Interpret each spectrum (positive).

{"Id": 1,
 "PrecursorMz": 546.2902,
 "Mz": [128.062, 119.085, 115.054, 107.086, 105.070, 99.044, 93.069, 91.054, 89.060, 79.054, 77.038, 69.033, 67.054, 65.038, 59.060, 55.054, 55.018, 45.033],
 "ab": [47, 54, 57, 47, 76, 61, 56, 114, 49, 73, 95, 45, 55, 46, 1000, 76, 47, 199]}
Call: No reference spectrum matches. No formula scored well. Small ions: 119.085 C9H11+, 115.054 C9H7+, 105.070 C8H9+, 99.044 C5H7O2+, 91.054 C7H7+, 79.054 C6H7+, 77.038 C6H5+, 67.054 C5H7+, 59.060 C2H7N2+, 55.054 C4H7+. It comes off at 7.2 min.

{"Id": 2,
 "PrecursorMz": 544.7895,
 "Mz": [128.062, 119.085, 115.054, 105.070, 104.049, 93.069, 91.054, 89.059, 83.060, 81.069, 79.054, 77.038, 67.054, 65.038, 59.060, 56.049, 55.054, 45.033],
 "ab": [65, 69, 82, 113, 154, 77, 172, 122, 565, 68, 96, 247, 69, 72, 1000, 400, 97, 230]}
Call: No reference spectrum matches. No formula scored well. Small ions: 119.085 C9H11+, 115.054 C9H7+, 105.070 C8H9+, 104.049 C7H6N+, 93.069 C7H9+, 91.054 C7H7+, 89.059 C4H9O2+, 83.060 C4H7N2+, 77.038 C6H5+, 65.038 C5H5+, 59.060 C2H7N2+. It comes off at 7.5 min.

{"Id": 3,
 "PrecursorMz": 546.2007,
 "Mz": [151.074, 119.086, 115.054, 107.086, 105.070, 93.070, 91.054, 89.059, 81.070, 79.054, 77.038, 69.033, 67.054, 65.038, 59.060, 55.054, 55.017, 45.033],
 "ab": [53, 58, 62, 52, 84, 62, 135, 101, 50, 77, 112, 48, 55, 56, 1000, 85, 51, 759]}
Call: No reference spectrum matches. No formula scored well. Small ions: 119.086 C9H11+, 115.054 C9H7+, 107.086 C8H11+, 105.070 C8H9+, 93.070 C7H9+, 91.054 C7H7+, 89.059 C4H9O2+, 81.070 C6H9+, 79.054 C6H7+, 77.038 C6H5+, 67.054 C5H7+, 65.038 C5H5+, 59.060 C2H7N2+, 55.054 C4H7+, 55.017 C3H3O+. It comes off at 7.1 min.

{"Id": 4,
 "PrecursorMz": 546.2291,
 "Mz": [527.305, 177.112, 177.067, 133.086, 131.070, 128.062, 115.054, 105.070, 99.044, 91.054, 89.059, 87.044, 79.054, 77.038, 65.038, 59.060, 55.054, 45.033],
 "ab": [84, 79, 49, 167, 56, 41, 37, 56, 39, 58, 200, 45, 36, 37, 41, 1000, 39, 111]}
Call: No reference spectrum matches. Ranked ion formulas (unconfirmed): C23H36N3O12+ (75% of fragment height). Small ions: 131.070 C6H11O3+, 105.070 C8H9+, 91.054 C7H7+, 89.059 C4H9O2+, 59.060 C2H7N2+. It comes off at 7.6 min.

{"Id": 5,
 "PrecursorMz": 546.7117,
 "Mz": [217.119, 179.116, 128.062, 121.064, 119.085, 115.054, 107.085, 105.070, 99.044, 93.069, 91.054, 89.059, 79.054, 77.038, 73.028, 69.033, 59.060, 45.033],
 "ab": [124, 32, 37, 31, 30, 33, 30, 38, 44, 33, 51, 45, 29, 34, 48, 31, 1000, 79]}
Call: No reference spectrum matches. No formula scored well. Small ions: 91.054 C7H7+, 59.060 C2H7N2+. It comes off at 7.2 min.

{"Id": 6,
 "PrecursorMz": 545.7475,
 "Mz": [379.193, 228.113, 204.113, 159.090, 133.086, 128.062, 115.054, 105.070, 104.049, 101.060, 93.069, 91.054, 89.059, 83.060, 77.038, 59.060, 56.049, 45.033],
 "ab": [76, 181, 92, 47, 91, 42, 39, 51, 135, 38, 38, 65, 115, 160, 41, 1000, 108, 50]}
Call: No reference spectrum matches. No formula scored well. Small ions: 105.070 C8H9+, 104.049 C7H6N+, 91.054 C7H7+, 89.059 C4H9O2+, 83.060 C4H7N2+, 59.060 C2H7N2+. It comes off at 7.4 min.

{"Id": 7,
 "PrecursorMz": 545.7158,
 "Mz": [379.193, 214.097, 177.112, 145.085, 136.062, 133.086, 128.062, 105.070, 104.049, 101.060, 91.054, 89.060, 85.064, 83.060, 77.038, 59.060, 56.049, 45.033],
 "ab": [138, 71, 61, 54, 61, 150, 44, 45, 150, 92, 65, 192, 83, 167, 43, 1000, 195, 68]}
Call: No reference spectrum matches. No formula scored well. Small ions: 136.062 C5H6N5+, 104.049 C7H6N+, 101.060 C5H9O2+, 91.054 C7H7+, 89.060 C4H9O2+, 85.064 C5H9O+, 83.060 C4H7N2+, 59.060 C2H7N2+. It comes off at 7.4 min.

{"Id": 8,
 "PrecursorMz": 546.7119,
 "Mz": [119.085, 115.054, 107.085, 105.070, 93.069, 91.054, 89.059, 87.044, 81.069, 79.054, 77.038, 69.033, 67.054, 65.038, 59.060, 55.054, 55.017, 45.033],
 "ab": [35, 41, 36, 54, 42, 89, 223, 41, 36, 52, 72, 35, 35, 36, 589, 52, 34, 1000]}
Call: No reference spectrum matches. No formula scored well. Small ions: 105.070 C8H9+, 91.054 C7H7+, 89.059 C4H9O2+, 59.060 C2H7N2+. It comes off at 7.7 min.

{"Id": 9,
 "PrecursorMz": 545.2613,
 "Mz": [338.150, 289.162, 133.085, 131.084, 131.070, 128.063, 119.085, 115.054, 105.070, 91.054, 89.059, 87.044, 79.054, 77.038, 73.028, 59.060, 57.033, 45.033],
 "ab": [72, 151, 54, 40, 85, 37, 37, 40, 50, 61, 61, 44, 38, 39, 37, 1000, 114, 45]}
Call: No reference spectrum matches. No formula scored well. Small ions: 105.070 C8H9+, 91.054 C7H7+, 89.059 C4H9O2+, 59.060 C2H7N2+. It comes off at 7.8 min.

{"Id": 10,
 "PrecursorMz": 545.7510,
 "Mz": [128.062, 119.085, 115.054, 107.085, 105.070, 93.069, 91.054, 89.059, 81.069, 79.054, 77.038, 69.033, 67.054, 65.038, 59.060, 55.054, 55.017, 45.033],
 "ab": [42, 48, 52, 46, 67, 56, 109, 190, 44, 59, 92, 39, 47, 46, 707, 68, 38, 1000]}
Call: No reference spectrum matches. No formula scored well. Small ions: 115.054 C9H7+, 105.070 C8H9+, 91.054 C7H7+, 89.059 C4H9O2+, 59.060 C2H7N2+. It comes off at 7.7 min.

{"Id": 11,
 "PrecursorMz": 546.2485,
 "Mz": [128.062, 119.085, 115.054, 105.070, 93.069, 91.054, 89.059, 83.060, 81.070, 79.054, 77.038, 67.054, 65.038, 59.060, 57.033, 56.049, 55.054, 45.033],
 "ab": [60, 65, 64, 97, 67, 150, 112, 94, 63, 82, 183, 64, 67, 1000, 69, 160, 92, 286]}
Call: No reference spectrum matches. No formula scored well. Small ions: 119.085 C9H11+, 115.054 C9H7+, 105.070 C8H9+, 93.069 C7H9+, 91.054 C7H7+, 89.059 C4H9O2+, 83.060 C4H7N2+, 81.070 C6H9+, 77.038 C6H5+, 65.038 C5H5+, 59.060 C2H7N2+. It comes off at 7.4 min.

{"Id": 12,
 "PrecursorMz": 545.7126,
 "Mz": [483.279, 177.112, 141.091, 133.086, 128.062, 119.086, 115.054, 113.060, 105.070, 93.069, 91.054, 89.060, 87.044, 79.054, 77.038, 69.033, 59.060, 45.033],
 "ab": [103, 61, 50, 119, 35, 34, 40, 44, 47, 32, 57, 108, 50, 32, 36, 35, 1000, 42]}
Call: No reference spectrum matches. No formula scored well. Small ions: 91.054 C7H7+, 89.060 C4H9O2+, 87.044 C4H7O2+, 59.060 C2H7N2+. It comes off at 7.3 min.

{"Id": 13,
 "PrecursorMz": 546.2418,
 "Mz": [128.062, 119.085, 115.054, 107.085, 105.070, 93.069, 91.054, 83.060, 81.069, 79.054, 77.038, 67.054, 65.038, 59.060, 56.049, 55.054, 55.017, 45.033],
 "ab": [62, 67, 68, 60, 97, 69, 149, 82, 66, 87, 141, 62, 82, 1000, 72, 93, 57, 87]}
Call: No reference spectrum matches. No formula scored well. Small ions: 119.085 C9H11+, 115.054 C9H7+, 107.085 C8H11+, 105.070 C8H9+, 91.054 C7H7+, 81.069 C6H9+, 79.054 C6H7+, 77.038 C6H5+, 65.038 C5H5+, 59.060 C2H7N2+. It comes off at 7.5 min.

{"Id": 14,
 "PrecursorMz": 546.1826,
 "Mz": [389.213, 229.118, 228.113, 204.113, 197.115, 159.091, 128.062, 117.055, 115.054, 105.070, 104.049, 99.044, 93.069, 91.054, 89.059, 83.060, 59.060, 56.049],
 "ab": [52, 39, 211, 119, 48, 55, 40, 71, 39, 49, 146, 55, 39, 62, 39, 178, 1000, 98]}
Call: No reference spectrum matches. No formula scored well. Small ions: 117.055 C5H9O3+, 104.049 C7H6N+, 99.044 C5H7O2+, 91.054 C7H7+, 83.060 C4H7N2+, 59.060 C2H7N2+. It comes off at 7.5 min.

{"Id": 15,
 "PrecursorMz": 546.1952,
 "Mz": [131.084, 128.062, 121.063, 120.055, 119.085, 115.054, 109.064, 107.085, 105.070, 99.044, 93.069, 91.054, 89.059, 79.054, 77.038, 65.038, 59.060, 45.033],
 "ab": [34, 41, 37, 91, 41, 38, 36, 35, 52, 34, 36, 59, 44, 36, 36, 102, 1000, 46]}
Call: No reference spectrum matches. No formula scored well. Small ions: 120.055 C6H6N3+, 105.070 C8H9+, 91.054 C7H7+, 65.038 C5H5+, 59.060 C2H7N2+. It comes off at 7.6 min.

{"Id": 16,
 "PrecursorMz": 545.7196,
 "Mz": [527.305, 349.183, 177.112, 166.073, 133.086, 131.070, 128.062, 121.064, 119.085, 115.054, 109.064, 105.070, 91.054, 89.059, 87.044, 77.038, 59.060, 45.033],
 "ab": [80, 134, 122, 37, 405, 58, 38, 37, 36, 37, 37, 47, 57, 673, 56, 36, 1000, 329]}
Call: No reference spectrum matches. No formula scored well. Small ions: 131.070 C6H11O3+, 91.054 C7H7+, 89.059 C4H9O2+, 87.044 C4H7O2+, 59.060 C2H7N2+. It comes off at 7.6 min.

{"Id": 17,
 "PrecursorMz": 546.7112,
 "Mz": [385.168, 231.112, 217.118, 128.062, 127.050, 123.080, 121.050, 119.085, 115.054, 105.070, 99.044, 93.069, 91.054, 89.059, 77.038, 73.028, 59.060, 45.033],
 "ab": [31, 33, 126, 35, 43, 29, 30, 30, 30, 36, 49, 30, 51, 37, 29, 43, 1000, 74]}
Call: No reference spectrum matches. No formula scored well. Small ions: 91.054 C7H7+, 59.060 C2H7N2+. It comes off at 7.2 min.

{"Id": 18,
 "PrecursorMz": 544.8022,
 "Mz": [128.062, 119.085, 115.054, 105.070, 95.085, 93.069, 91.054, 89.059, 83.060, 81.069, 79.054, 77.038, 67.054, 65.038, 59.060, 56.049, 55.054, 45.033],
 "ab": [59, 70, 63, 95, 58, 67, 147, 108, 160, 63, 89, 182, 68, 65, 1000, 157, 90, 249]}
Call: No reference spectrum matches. No formula scored well. Small ions: 119.085 C9H11+, 115.054 C9H7+, 105.070 C8H9+, 95.085 C7H11+, 91.054 C7H7+, 89.059 C4H9O2+, 83.060 C4H7N2+, 81.069 C6H9+, 77.038 C6H5+, 65.038 C5H5+, 59.060 C2H7N2+. It comes off at 7.4 min.

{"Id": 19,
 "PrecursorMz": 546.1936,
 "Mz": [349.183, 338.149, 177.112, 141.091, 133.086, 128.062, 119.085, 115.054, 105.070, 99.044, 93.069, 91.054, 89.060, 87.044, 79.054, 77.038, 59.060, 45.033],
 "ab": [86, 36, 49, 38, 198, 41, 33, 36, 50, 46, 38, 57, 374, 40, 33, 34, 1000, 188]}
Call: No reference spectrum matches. No formula scored well. Small ions: 105.070 C8H9+, 91.054 C7H7+, 89.060 C4H9O2+, 59.060 C2H7N2+. It comes off at 7.7 min.

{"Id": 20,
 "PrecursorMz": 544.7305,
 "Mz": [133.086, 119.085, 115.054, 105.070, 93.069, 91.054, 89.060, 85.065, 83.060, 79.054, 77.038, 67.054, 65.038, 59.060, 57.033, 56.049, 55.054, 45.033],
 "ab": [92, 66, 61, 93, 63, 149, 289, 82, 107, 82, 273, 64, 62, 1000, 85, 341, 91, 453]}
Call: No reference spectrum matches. No formula scored well. Small ions: 119.085 C9H11+, 115.054 C9H7+, 105.070 C8H9+, 91.054 C7H7+, 89.060 C4H9O2+, 85.065 C5H9O+, 83.060 C4H7N2+, 79.054 C6H7+, 77.038 C6H5+, 65.038 C5H5+, 59.060 C2H7N2+. It comes off at 7.4 min.

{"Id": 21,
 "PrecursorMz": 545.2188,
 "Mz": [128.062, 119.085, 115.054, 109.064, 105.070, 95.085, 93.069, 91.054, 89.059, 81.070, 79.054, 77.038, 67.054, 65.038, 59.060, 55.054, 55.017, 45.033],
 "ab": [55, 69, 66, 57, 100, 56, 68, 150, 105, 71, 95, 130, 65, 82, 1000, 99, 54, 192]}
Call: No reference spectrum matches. No formula scored well. Small ions: 119.085 C9H11+, 109.064 C7H9O+, 105.070 C8H9+, 91.054 C7H7+, 89.059 C4H9O2+, 81.070 C6H9+, 65.038 C5H5+, 59.060 C2H7N2+. It comes off at 7.6 min.

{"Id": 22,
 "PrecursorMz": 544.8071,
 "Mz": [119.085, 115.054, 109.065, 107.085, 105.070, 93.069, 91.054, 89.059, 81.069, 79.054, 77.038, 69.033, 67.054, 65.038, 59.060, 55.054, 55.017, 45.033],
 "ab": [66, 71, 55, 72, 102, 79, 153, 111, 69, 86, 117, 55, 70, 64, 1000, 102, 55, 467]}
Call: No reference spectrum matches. No formula scored well. Small ions: 119.085 C9H11+, 109.065 C7H9O+, 107.085 C8H11+, 105.070 C8H9+, 91.054 C7H7+, 89.059 C4H9O2+, 69.033 C4H5O+, 65.038 C5H5+, 59.060 C2H7N2+, 55.017 C3H3O+. It comes off at 7.7 min.

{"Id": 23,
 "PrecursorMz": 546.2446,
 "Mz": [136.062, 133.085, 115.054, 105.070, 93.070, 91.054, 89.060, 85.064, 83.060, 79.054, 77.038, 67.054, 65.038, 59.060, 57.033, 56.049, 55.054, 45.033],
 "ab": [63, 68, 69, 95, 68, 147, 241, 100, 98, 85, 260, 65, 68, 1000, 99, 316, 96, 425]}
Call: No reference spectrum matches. No formula scored well. Small ions: 136.062 C5H6N5+, 115.054 C9H7+, 105.070 C8H9+, 93.070 C7H9+, 91.054 C7H7+, 89.060 C4H9O2+, 85.064 C5H9O+, 83.060 C4H7N2+, 77.038 C6H5+, 65.038 C5H5+, 59.060 C2H7N2+. It comes off at 7.4 min.

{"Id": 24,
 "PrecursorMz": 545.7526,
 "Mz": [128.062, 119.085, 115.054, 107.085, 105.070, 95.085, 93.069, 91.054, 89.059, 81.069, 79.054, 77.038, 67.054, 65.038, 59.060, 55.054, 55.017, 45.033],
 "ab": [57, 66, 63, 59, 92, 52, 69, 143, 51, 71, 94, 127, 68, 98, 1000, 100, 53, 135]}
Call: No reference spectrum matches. No formula scored well. Small ions: 119.085 C9H11+, 115.054 C9H7+, 107.085 C8H11+, 105.070 C8H9+, 95.085 C7H11+, 93.069 C7H9+, 91.054 C7H7+, 89.059 C4H9O2+, 81.069 C6H9+, 79.054 C6H7+, 65.038 C5H5+, 59.060 C2H7N2+, 55.017 C3H3O+. It comes off at 7.6 min.

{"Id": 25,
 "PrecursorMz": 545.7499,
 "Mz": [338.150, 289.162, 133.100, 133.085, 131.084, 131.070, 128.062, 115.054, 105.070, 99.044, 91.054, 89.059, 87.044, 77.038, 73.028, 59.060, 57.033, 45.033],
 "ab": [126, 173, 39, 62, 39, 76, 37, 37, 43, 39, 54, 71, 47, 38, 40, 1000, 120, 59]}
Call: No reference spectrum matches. No formula scored well. Small ions: 91.054 C7H7+, 89.059 C4H9O2+, 59.060 C2H7N2+. It comes off at 7.8 min.

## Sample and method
Study organism: Water
Study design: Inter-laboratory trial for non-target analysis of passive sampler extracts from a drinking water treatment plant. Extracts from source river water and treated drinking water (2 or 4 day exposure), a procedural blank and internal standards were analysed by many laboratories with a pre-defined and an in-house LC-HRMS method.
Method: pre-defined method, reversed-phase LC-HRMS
Material: river water passive sampler extract
